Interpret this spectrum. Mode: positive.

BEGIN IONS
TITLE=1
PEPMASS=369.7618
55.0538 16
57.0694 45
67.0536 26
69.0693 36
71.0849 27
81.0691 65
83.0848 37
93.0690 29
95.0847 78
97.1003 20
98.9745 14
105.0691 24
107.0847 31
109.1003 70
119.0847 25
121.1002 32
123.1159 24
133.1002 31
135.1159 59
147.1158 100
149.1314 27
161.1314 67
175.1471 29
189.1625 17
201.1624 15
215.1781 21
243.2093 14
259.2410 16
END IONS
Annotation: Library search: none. No formula scored well. Small ions: 161.1314 C12H17+, 149.1314 C11H17+, 147.1158 C11H15+, 135.1159 C10H15+, 133.1002 C10H13+, 123.1159 C9H15+, 121.1002 C9H13+, 119.0847 C9H11+, 109.1003 C8H13+, 107.0847 C8H11+, 105.0691 C8H9+, 97.1003 C7H13+, 95.0847 C7H11+, 93.0690 C7H9+, 83.0848 C6H11+, 81.0691 C6H9+, 71.0849 C5H11+, 69.0693 C5H9+, 67.0536 C5H7+, 57.0694 C4H9+, 55.0538 C4H7+. RT = 16.4 min

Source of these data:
Species: Homo sapiens
MS platform: Orbitrap Fusion Lumos
Preparation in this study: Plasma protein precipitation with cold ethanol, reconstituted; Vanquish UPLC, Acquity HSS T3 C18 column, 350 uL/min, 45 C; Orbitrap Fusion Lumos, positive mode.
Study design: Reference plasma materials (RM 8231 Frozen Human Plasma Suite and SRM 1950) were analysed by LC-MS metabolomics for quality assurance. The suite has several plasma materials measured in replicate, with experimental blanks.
This injection: material: plasma (NIST SRM 1950); extract: cold ethanol protein precipitation; method: C18 HSS T3, positive mode
Title: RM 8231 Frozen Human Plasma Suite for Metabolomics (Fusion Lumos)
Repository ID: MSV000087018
